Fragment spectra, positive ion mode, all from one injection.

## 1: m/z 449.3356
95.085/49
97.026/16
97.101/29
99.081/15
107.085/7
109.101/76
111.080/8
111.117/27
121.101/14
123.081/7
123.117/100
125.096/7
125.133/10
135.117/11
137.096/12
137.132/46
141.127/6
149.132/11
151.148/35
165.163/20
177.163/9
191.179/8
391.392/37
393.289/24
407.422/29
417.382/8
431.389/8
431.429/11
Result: By mass alone: 165.163 C12H21+, 151.148 C11H19+, 149.132 C11H17+, 137.132 C10H17+, 135.117 C10H15+, 125.133 C9H17+, 123.117 C9H15+, 123.081 C8H11O+, 121.101 C9H13+, 111.117 C8H15+, 109.101 C8H13+, 107.085 C8H11+, 97.101 C7H13+, 95.085 C7H11+. Tentative formulas, best first: C26H45N2O4+, score 0.44. RT 45.6 min.

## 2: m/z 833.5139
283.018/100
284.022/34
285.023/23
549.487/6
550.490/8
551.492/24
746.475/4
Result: Best ion formula, uncertain: C41H79NaO13P+. Likely class: Glycerophospholipids. RT 45.0 min.
Peaks: 283.018 C6H13NaO9P+

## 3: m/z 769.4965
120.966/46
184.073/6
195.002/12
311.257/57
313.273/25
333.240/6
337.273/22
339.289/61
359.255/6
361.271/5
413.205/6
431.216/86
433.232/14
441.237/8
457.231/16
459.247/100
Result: Best ion formula, uncertain: C40H75NaO10P+. Likely class: Glycerophospholipids. RT 45.0 min.
Peaks: 339.289 C21H39O3+; 313.273 C19H37O3+; 311.257 C19H35O3+; 195.002 C3H9NaO6P+

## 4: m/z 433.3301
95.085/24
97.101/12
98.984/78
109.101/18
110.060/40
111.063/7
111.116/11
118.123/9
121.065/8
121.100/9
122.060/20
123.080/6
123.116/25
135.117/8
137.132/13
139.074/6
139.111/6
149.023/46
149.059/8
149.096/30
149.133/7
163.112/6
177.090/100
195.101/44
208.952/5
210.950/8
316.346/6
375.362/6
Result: Best ion formula, uncertain: C27H45O4+. A better scan would help confirm this. RT 45.2 min.
Peaks: 195.101 C11H15O3+; 177.090 C11H13O2+; 163.112 C11H15O+; 149.133 C11H17+; 149.096 C10H13O+; 149.059 C9H9O2+; 149.023 C8H5O3+; 139.111 C9H15O+; 139.074 C8H11O2+; 137.132 C10H17+; 135.117 C10H15+; 123.116 C9H15+; 123.080 C8H11O+; 121.100 C9H13+; 121.065 C8H9O+; 111.116 C8H15+; 109.101 C8H13+; 97.101 C7H13+; 95.085 C7H11+

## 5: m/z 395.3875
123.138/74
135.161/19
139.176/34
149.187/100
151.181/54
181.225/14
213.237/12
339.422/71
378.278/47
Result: Ion formula C26H51O2+; adduct and structure open. A better scan would help confirm this. Some main peaks are unassigned, so the spectrum may be mixed. RT 45.4 min.

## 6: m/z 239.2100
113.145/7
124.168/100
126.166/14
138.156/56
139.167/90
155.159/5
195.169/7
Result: Ion formula C14H27N2O+; adduct and structure open. A better scan would help confirm this. Some main peaks are unassigned, so the spectrum may be mixed. RT 44.9 min.

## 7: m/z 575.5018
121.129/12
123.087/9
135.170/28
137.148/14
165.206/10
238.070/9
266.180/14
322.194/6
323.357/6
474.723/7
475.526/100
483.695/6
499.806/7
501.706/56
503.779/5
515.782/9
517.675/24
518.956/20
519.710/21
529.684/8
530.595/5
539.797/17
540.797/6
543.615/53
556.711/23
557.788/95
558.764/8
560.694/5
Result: Best ion formula, uncertain: C37H67O4+. RT 45.8 min.

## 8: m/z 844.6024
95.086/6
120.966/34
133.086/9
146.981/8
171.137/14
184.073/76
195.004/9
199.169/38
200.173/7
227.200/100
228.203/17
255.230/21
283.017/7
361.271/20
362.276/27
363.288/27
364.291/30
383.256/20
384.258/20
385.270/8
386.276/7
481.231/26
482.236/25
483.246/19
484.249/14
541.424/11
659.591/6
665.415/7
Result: A weak lead: PS 40:2, C46H86NO10P, [M+H]+. RT 44.9 min.
Peaks: 541.424 C28H62O7P+; 385.270 C18H42O6P+; 363.288 C23H39O3+; 361.271 C23H37O3+; 255.230 C16H31O2+; 227.200 C14H27O2+; 199.169 C12H23O2+; 195.004 C5H8O6P+; 184.073 C5H15NO4P+; 171.137 C10H19O2+; 95.086 C7H11+

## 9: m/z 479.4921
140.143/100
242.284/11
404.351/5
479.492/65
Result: By mass alone: 140.143 C9H18N+. Tentative formulas, best first: C31H63N2O+, score 0.37. RT 45.8 min.

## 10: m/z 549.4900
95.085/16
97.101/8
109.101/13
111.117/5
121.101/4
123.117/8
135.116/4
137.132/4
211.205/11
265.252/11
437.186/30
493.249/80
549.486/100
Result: Best ion formula, uncertain: C35H65O4+. RT 44.5 min.

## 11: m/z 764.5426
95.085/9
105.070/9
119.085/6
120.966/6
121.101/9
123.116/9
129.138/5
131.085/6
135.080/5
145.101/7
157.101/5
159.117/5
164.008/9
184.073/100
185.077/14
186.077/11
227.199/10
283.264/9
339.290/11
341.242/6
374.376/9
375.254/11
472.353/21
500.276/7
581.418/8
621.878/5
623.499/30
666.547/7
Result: A weak lead: PS 34:0, C40H78NO10P, [M+H]+. RT 44.9 min.
Peaks: 623.499 C34H72O7P+; 581.418 C30H62O8P+; 472.353 C26H51NO4P+; 375.254 C23H35O4+; 374.376 C26H48N+; 341.242 C16H38O5P+; 339.290 C21H39O3+; 283.264 C18H35O2+; 227.199 C14H27O2+; 184.073 C5H15NO4P+; 159.117 C12H15+; 157.101 C12H13+; 145.101 C11H13+; 135.080 C9H11O+; 131.085 C10H11+; 123.116 C9H15+; 121.101 C9H13+; 119.085 C9H11+; 105.070 C8H9+; 95.085 C7H11+

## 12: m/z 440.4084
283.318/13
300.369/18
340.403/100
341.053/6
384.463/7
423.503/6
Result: Best ion formula, uncertain: C27H54NO3+. RT 45.7 min.

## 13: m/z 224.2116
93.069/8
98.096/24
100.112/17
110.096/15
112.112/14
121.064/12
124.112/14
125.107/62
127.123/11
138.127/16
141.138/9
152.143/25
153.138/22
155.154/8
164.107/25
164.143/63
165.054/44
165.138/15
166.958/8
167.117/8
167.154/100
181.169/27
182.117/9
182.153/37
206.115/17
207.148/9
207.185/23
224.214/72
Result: Likely formula C13H25N3 ([M+H]+, ion C13H26N3+). A better scan would help confirm this. RT 44.3 min.
Peaks: 224.214 C13H26N3+ (precursor); 207.185 C13H23N2+ loss of NH3; 181.169 C11H21N2+ loss of C2H5N; 167.154 C10H19N2+ loss of C3H7N; 165.138 C10H17N2+ loss of C3H9N; 164.143 C11H18N+ loss of C2H8N2; 155.154 C9H19N2+ loss of C4H7N; 153.138 C9H17N2+ loss of C4H9N; 152.143 C10H18N+ loss of C3H8N2; 141.138 C8H17N2+ loss of C5H9N; 138.127 C9H16N+ loss of C4H10N2; 127.123 C7H15N2+ loss of C6H11N; 125.107 C7H13N2+ loss of C6H13N; 124.112 C8H14N+; 112.112 C7H14N+; 110.096 C7H12N+; 100.112 C6H14N+; 98.096 C6H12N+; 93.069 C7H9+

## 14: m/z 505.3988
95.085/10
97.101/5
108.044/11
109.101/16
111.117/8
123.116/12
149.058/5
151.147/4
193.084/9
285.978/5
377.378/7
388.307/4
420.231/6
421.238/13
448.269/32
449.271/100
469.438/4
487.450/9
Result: By mass alone: 123.116 C9H15+, 111.117 C8H15+, 109.101 C8H13+, 95.085 C7H11+. RT 46.6 min.

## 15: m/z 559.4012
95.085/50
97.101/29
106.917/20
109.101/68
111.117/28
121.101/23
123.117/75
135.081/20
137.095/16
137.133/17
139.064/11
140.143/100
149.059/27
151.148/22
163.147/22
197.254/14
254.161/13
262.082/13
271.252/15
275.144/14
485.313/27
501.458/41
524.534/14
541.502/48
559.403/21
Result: By mass alone: 163.147 C12H19+, 151.148 C11H19+, 140.143 C9H18N+, 137.133 C10H17+, 123.117 C9H15+, 121.101 C9H13+, 111.117 C8H15+, 109.101 C8H13+, 97.101 C7H13+, 95.085 C7H11+. RT 46.1 min.

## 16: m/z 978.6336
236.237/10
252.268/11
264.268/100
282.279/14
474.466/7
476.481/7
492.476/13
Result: Tentatively iGb3Cer d18:1/14:0, CCCCCCCCCCCCCC=CC(O)C(COC1OC(CO)C(OC2OC(CO)C(O)C(OC3OC(CO)C(O)C(O)C3O)C2O)C(O)C1O)NC(=O)CCCCCCCCCCCCC or a related isomer (C50H93NO18, [M+H-H2O]+). Likely class: Sphingolipids. RT 44.6 min.
Peaks: 492.476 C32H62NO2+; 476.481 C32H62NO+; 474.466 C32H60NO+; 282.279 C18H36NO+; 264.268 C18H34N+; 252.268 C17H34N+; 236.237 C16H30N+
Chance of each structure for C50H93NO18 [M+H-H2O]+: CCCCCCCCCCCCCC=CC(O)C(COC1OC(CO)C(OC2OC(CO)C(OC3OC(CO)C(O)C(O)C3O)C(O)C2O)C(O)C1O)NC(=O)CCCCCCCCCCCCC (24%); iGb3Cer d18:1/14:0, CCCCCCCCCCCCCC=CC(O)C(COC1OC(CO)C(OC2OC(CO)C(O)C(OC3OC(CO)C(O)C(O)C3O)C2O)C(O)C1O)NC(=O)CCCCCCCCCCCCC (14%); not listed (62%)

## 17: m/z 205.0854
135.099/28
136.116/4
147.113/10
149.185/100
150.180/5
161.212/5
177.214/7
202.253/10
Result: Best ion formula, uncertain: C12H13O3+. A better scan would help confirm this. Some main peaks are unassigned, so the spectrum may be mixed. RT 45.9 min.

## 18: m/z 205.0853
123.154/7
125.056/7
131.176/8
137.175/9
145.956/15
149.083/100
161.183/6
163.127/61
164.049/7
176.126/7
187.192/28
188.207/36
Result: Best ion formula, uncertain: C12H13O3+. A better scan would help confirm this. Some main peaks are unassigned, so the spectrum may be mixed. RT 44.8 min.

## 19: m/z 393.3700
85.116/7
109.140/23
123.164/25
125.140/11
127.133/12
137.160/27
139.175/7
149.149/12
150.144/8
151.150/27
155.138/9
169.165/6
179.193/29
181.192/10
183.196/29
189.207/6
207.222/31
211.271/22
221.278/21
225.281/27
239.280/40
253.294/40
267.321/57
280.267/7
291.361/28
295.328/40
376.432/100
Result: Best ion formula, uncertain: C26H49O2+. A better scan would help confirm this. Some main peaks are unassigned, so the spectrum may be mixed. RT 45.6 min.

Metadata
Species: Homo sapiens
MS platform: LTQ Orbitrap Velos
Study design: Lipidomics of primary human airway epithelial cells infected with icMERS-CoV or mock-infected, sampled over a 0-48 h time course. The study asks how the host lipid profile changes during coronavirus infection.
Material: primary human airway epithelial cells
Method: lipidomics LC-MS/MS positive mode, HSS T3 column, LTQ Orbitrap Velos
Time: 12 h
Treatment: icMERS-CoV infection
Dataset: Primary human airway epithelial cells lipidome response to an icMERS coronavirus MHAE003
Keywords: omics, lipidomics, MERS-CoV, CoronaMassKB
